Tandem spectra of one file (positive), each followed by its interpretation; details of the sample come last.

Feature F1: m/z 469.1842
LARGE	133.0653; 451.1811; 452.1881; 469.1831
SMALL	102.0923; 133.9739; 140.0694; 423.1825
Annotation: Best ion formula, uncertain: C24H30NaO8+. Another ion of the same compound would help confirm this. tR 251 s.

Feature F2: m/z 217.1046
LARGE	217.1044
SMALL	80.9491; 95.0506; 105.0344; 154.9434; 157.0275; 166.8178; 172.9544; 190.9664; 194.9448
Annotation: Reads as inorganic or metal-containing ion. tR 251 s.

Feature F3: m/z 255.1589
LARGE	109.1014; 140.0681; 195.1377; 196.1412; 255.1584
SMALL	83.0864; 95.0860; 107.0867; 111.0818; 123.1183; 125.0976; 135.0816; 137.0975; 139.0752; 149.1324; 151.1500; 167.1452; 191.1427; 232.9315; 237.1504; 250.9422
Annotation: Likely formula C14H22O4 ([M+H]+, ion C14H23O4+). This scan alone may not settle the call. tR 252 s.
Fragment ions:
m/z 255.1584 precursor
m/z 195.1377 C12H19O2+ loss of C2H4O2
m/z 191.1427 C13H19O+ loss of CH2O2 + H2O
m/z 149.1324 C11H17+
m/z 139.0752 C8H11O2+
m/z 109.1014 C8H13+
m/z 95.0860 C7H11+

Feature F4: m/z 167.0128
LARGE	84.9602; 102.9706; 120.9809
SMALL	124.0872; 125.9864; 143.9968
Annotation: Reads as inorganic or metal-containing ion. tR 252 s.

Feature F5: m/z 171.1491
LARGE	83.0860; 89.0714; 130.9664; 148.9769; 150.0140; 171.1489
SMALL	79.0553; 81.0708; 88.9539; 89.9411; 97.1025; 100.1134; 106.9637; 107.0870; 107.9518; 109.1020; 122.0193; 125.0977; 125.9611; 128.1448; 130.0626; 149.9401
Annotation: Likely formula C9H18N2O ([M+H]+, ion C9H19N2O+). tR 255 s.

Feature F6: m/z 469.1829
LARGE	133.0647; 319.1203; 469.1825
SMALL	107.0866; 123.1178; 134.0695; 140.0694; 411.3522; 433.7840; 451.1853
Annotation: Best ion formula, uncertain: C24H30NaO8+. Another ion of the same compound would help confirm this. tR 256 s.
Fragment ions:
m/z 469.1825 precursor
m/z 133.0647 C9H9O+
m/z 123.1178 C9H15+
m/z 107.0866 C8H11+

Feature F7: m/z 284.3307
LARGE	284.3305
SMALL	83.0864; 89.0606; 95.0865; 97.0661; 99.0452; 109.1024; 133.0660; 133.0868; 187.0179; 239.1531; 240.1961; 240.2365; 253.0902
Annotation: Best ion formula, uncertain: C19H42N+. This scan alone may not settle the call. tR 257 s.

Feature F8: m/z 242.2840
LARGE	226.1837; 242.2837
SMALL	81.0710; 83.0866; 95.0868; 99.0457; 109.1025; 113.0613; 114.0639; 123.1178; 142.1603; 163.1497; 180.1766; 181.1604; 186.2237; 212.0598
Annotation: The ion is C16H36N+. tR 258 s.

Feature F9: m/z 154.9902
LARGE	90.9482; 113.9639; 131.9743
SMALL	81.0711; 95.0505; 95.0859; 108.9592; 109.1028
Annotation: Likely iron adduct ion: FeC4H7N2O+. tR 259 s.

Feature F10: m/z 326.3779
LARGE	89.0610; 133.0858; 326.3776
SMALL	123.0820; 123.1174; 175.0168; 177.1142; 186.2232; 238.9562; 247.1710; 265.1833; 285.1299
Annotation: The ion is C22H48N+. tR 260 s.

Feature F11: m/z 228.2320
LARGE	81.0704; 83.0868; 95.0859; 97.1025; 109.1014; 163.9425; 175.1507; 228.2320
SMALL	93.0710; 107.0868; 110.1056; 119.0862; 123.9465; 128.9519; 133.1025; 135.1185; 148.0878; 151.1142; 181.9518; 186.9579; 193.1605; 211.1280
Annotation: The ion is C14H30NO+. This scan alone may not settle the call. tR 260 s.

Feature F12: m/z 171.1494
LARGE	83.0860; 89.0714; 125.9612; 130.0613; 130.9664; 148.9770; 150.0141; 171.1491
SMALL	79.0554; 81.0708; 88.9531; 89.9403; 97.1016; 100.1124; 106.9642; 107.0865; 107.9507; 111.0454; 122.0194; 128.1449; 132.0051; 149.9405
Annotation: Likely formula C9H18N2O ([M+H]+, ion C9H19N2O+). tR 260 s.

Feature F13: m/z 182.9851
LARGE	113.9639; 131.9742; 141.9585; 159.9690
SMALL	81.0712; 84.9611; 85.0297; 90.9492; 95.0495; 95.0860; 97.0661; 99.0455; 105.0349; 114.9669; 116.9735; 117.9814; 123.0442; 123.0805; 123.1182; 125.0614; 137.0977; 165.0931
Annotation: Likely iron adduct ion: FeC5H7N2O2+. This scan alone may not settle the call. tR 260 s.

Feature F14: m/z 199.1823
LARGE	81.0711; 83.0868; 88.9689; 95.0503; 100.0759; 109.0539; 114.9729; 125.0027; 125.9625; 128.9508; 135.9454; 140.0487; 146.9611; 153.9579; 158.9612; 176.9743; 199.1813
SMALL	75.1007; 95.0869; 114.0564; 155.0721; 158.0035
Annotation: Fragments with one fitting formula: 100.0759 C5H10NO+. No confident formula. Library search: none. tR 261 s.

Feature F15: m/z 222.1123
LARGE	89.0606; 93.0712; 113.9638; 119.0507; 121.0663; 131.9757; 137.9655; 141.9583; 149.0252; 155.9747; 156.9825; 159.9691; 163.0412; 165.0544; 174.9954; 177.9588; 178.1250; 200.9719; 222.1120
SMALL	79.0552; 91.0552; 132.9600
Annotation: Best ion formula, uncertain: C12H16NO3+. This scan alone may not settle the call. Some main peaks are unassigned, so the spectrum may be mixed. tR 261 s.

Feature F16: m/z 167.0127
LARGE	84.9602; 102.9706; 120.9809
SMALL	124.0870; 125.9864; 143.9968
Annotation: Reads as inorganic or metal-containing ion. tR 262 s.

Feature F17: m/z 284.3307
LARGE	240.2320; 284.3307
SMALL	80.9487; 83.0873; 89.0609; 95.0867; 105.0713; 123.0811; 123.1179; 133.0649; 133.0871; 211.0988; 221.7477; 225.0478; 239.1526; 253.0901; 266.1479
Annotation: Best ion formula, uncertain: C19H42N+. This scan alone may not settle the call. tR 263 s.

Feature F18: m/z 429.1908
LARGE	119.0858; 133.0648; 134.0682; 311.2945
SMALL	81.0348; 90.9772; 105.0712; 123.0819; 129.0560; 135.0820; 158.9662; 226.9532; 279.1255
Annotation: Best ion formula, uncertain: C24H29O7+. This scan alone may not settle the call. tR 263 s.
Fragment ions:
m/z 133.0648 C9H9O+
m/z 119.0858 C9H11+

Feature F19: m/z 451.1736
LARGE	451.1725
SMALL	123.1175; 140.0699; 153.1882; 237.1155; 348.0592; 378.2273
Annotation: Best ion formula, uncertain: C24H28NaO7+. This scan alone may not settle the call. tR 263 s.

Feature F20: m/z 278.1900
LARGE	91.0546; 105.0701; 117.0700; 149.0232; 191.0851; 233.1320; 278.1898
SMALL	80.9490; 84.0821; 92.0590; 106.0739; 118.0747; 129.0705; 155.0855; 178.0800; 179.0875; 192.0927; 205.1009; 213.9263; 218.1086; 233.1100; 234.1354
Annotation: The ion is C20H24N+. Likely class: Dibenzocycloheptenes. tR 265 s.
Fragment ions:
m/z 278.1898 precursor
m/z 205.1009 C16H13+ loss of C4H11N
m/z 191.0851 C15H11+ loss of C5H13N
m/z 155.0855 C12H11+
m/z 129.0705 C10H9+
m/z 117.0700 C9H9+
m/z 105.0701 C8H9+
m/z 91.0546 C7H7+

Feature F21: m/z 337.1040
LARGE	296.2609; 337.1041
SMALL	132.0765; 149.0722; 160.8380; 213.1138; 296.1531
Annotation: The ion is C18H18NaO5+. Another ion of the same compound would help confirm this. tR 265 s.

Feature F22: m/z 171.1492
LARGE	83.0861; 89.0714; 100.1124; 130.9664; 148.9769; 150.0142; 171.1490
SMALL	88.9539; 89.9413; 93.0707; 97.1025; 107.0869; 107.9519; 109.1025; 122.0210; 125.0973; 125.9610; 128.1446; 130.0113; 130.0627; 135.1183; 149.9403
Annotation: Likely formula C9H18N2O ([M+H]+, ion C9H19N2O+). tR 266 s.

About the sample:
Listed for the study as a whole: Homo sapiens, environmental samples
Acquired on: Orbitrap (Q-Exactive)
Preparation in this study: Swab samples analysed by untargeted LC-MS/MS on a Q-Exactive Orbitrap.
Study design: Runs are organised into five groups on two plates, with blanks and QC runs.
Material: swab
MassIVE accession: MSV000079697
